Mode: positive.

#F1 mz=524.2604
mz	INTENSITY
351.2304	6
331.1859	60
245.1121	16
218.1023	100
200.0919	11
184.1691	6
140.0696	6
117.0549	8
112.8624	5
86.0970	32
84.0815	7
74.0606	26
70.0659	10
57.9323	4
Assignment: By mass alone: 117.0549 C5H9O3+, 86.0970 C5H12N+, 84.0815 C5H10N+, 74.0606 C3H8NO+, 70.0659 C4H8N+. Possible markers: 86.0970 (leucine or isoleucine immonium). Formula: undetermined. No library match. Eluted at 3.4 min.

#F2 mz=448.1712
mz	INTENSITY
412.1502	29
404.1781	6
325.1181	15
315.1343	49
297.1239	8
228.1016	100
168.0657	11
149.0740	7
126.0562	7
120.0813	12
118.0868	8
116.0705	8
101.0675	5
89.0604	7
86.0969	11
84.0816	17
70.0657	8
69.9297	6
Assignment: Precursor loses 2 H2O to 412.1502. Candidate ion formulas, none certain: C21H26N3O8+ 0.78. Top candidate: [M+H]+ of C21H25N3O8. Under C21H26N3O8+: peaks explained: 412.1502 C21H22N3O6+, 325.1181 C18H17N2O4+, 315.1343 C17H19N2O4+, 297.1239 C17H17N2O3+, 228.1016 C14H14NO2+, 168.0657 C8H10NO3+, 120.0813 C8H10N+, 118.0868 C5H12NO2+, 116.0705 C5H10NO2+, 89.0604 C4H9O2+, 86.0969 C5H12N+, 84.0816 C5H10N+, 70.0657 C4H8N+. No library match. Eluted at 3.4 min.

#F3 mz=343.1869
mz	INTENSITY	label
279.1679	7
254.0695	11
220.0421	7
211.0855	6
194.0805	6	C10H12NO3+
184.0967	100	C9H14NO3+
166.0859	63	C9H12NO2+
154.0861	7	C8H12NO2+
152.1064	6	C9H14NO+
151.9558	5
148.0768	5	C9H10NO+
140.0703	7	C7H10NO2+
133.0317	10
124.0754	5	C7H10NO+
121.0652	6	C8H9O+
116.0707	10	C5H10NO2+
86.0970	15	C5H12N+
84.0813	16	C5H10N+
70.0658	11	C4H8N+
Assignment: Likely formula C16H26N2O6 ([M+H]+, ion C16H27N2O6+). Confidence 0.87. Eluted at 3.3 min.
Structure candidates for C16H26N2O6 [M+H]+, most likely first: CCC(C)C(NC(=O)C1CCCN1C(=O)CCCC(=O)O)C(=O)O (in silico) 10%; other 90%

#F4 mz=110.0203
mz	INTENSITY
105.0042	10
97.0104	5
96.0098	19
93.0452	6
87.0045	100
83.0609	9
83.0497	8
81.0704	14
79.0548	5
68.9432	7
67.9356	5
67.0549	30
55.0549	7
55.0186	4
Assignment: Probably not a sample metabolite as such: magnesium adduct ion, MgC2H4N3O+. This scan alone may not settle the call. Confidence 0.90. Eluted at 3.5 min.

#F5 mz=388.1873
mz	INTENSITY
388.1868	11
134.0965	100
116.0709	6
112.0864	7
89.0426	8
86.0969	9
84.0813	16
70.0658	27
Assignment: By mass alone: 134.0965 C9H12N+, 116.0709 C5H10NO2+, 112.0864 C5H10N3+, 86.0969 C5H12N+, 84.0813 C5H10N+, 70.0658 C4H8N+. Possible markers: 84.0813 (lysine or pipecolate immonium), 70.0658 (proline immonium). Candidate ion formulas, none certain: C20H26N3O5+ 0.10. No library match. Eluted at 3.3 min.

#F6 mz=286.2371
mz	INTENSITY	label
286.2373	100	precursor
281.0337	9
269.2290	5
268.2273	49	C16H30NO2+ loss of H2O
263.0220	8
253.2274	5
250.2178	8	C16H28NO+ loss of 2 H2O
242.1171	5
193.1297	5
133.0332	5
130.0653	7
121.0646	7	C8H9O+
84.0813	6	C5H10N+
81.0704	7	C6H9+
70.0659	9	C4H8N+
Assignment: Likely formula C16H31NO3 ([M+H]+, ion C16H32NO3+). Confidence 0.89. Eluted at 3.4 min.
Structure candidates for C16H31NO3 [M+H]+, most likely first: CC1NC(CCCCCCCCCC(=O)O)CCC1O (in silico) 14%; other 86%

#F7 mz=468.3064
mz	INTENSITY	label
468.3041	24	precursor
379.7779	7
234.1957	8	C14H24N3+
194.1187	7	C11H16NO2+
156.0767	100	C6H10N3O2+
132.9517	6
128.0703	6	C6H10NO2+
110.0715	81	C5H8N3+
101.1377	5
90.0893	6
86.0968	12	C5H12N+
84.0812	12	C5H10N+
Assignment: Likely formula C24H41N3O6 ([M+H]+, ion C24H42N3O6+). Likely class: Carboxylic acids and derivatives. This scan alone may not settle the call. Confidence 0.84. Eluted at 3.4 min.

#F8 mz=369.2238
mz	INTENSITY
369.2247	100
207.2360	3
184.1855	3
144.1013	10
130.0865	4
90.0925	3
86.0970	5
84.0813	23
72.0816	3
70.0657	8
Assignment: By mass alone: 130.0865 C6H12NO2+, 86.0970 C5H12N+, 84.0813 C5H10N+, 70.0657 C4H8N+. Possible markers: 86.0970 (leucine or isoleucine immonium), 84.0813 (lysine or pipecolate immonium), 70.0657 (proline immonium). Formula: undetermined. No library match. Eluted at 3.4 min.

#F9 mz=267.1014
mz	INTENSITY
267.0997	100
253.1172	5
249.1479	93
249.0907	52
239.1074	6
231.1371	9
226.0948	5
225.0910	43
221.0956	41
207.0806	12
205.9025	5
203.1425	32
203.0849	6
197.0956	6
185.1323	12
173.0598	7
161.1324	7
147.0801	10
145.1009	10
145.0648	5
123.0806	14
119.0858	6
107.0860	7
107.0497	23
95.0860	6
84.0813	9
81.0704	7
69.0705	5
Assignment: Precursor loses H2O to 249.0907, C2H2O to 225.0910, CH2O2 to 221.0956, C2H4O2 to 207.0806. By mass alone: 145.1009 C11H13+, 119.0858 C9H11+, 107.0860 C8H11+, 107.0497 C7H7O+, 95.0860 C7H11+, 84.0813 C5H10N+, 81.0704 C6H9+, 69.0705 C5H9+. Formula: undetermined. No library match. Eluted at 3.4 min.

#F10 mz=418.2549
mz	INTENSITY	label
260.1700	6
259.1918	5	C14H27O4+
259.1647	100	C12H23N2O4+
241.1539	6	C12H21N2O3+
215.1385	9	C10H19N2O3+
213.1597	8	C11H21N2O2+
210.1272	9	C15H16N+
158.1175	10	C8H16NO2+
132.1021	20	C6H14NO2+
130.0866	5	C6H12NO2+
116.0709	5	C5H10NO2+
100.0761	88	C5H10NO+
86.0969	7	C5H12N+
84.0814	17	C5H10N+
84.0450	4	C4H6NO+
72.0815	6	C4H10N+
70.0658	11	C4H8N+
Assignment: Best ion formula, uncertain: C19H36N3O7+. Confidence 0.58. Eluted at 3.3 min.

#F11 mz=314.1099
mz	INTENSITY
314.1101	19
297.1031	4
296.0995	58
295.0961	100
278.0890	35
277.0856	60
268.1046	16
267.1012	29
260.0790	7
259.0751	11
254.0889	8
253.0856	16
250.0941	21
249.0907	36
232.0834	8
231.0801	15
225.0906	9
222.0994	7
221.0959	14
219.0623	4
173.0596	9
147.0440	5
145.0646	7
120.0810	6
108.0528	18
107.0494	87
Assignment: Likely formula C18H16O5 ([M+H]+, ion C18H17O5+). The selected precursor is its M+1 isotope peak. Confidence 0.72. Eluted at 3.4 min.

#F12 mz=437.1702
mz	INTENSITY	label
437.1655	50
421.1494	11
420.1438	87	C24H22NO6+ loss of NH3
379.1021	7
378.0970	100	C21H16NO6+ loss of C3H9N
366.0972	12	C20H16NO6+ loss of C4H9N
349.0675	10
249.0915	4	C17H13O2+
209.0777	4	C6H13N2O6+
116.0704	5	C5H10NO2+
86.0966	4	C5H12N+
84.0814	13	C5H10N+
72.0814	82	C4H10N+
70.0658	8	C4H8N+
70.0187	5
Assignment: Best ion formula, uncertain: C24H25N2O6+. Confidence 0.82. Eluted at 3.4 min.

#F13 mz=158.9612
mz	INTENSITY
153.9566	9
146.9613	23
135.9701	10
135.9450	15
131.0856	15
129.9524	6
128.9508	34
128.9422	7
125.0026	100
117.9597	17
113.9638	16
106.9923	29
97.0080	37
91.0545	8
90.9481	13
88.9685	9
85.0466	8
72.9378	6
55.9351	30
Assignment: Likely inorganic or metal-containing ion. Confidence 0.80. Eluted at 3.5 min.

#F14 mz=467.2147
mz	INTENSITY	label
467.2153	100	precursor
428.2561	5
312.7190	6
180.1017	12	C10H14NO2+
156.0767	75
120.0806	7	C8H10N+
116.0706	10	C5H10NO2+
110.0716	45
106.1385	5
86.0969	10	C5H12N+
84.0814	16	C5H10N+
77.0998	4
70.0658	7	C4H8N+
Assignment: [M+Na]+ of C24H32N2O6; best candidate, uncertain: JBIR-94, COc1cc(CCC(=O)NCCCCNC(=O)CCc2ccc(O)c(OC)c2)ccc1O. Another ion of the same compound would help confirm this. Confidence 0.64. Eluted at 3.4 min.

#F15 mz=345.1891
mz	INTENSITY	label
345.1877	100	precursor
328.1006	3
327.1670	4
327.0972	20
309.0868	10
299.1036	3
281.0927	2
274.1704	3
273.1668	51	C12H26NaO5+ loss of C3H4O2
264.8812	2
228.0466	5
86.0968	3
84.0813	4
70.0657	3
Assignment: Best ion formula, uncertain: C15H30NaO7+. This scan alone may not settle the call. Confidence 0.56. Eluted at 3.4 min.
Structure candidates for C15H30O7 [M+Na]+, most likely first: CCCCOCCOCCOCCOCCOCCC(=O)O 24%; other 76%

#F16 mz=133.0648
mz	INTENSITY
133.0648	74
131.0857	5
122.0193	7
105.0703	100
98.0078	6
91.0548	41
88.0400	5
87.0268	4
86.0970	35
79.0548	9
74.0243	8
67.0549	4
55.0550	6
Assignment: Precursor loses CO to 105.0703, C2H2O to 91.0548. By mass alone: 105.0703 C8H9+, 91.0548 C7H7+, 86.0970 C5H12N+, 79.0548 C6H7+, 55.0550 C4H7+. Possible markers: 91.0548 (benzyl or tropylium), 86.0970 (leucine or isoleucine immonium). Formula: undetermined. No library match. Eluted at 3.3 min.

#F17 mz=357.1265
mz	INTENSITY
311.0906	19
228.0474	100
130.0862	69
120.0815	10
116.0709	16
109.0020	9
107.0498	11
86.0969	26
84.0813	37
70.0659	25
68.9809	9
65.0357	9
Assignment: Candidate ion formulas, none certain: C19H21N2O3S+ 0.71; C13H22N2NaO8+ 0.27. Top candidate: [M+H]+ of C19H20N2O3S. Under C19H21N2O3S+: assigned ions: 228.0474 C13H10NOS+, 130.0862 C6H12NO2+, 120.0815 C8H10N+, 116.0709 C5H10NO2+, 107.0498 C7H7O+, 86.0969 C5H12N+, 84.0813 C5H10N+, 70.0659 C4H8N+. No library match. Eluted at 3.4 min.

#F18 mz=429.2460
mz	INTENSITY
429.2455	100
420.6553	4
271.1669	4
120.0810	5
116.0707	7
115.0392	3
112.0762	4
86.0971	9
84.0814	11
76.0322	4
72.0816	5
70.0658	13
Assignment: By mass alone: 120.0810 C8H10N+, 116.0707 C5H10NO2+, 115.0392 C5H7O3+, 112.0762 C6H10NO+, 86.0971 C5H12N+, 84.0814 C5H10N+, 70.0658 C4H8N+. Possible markers: 120.0810 (phenylalanine immonium), 86.0971 (leucine or isoleucine immonium), 84.0814 (lysine or pipecolate immonium). Formula: undetermined. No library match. Eluted at 3.3 min.

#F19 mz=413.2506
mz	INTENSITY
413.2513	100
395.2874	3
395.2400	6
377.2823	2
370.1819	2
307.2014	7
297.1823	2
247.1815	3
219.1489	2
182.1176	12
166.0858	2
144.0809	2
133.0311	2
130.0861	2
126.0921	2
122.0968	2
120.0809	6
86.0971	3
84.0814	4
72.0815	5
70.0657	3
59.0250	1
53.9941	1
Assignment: Precursor loses H2O to 395.2400. By mass alone: 144.0809 C10H10N+, 126.0921 C7H12NO+, 122.0968 C8H12N+, 120.0809 C8H10N+, 86.0971 C5H12N+, 84.0814 C5H10N+, 72.0815 C4H10N+, 70.0657 C4H8N+. Possible markers: 120.0809 (phenylalanine immonium), 86.0971 (leucine or isoleucine immonium), 84.0814 (lysine or pipecolate immonium). Formula: undetermined. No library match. Eluted at 3.4 min.

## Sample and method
Source: Rattus norvegicus
MS platform: Q Exactive
Preparation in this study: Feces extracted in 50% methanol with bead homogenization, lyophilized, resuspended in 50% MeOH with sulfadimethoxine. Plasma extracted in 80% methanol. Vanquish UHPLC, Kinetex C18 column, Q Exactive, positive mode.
Sample metadata: time: time point 1; extract: methanol-water methanol-water (1:1); treatment: prebiotic diet (GOS and polydextrose); latitude and longitude as deposited: 42.06 N, 87.67 W; material: feces; strain: Sprague Dawley; method: C18 reverse phase, positive mode, Q Exactive
Data set: ONR Primary - Stool and Plasma
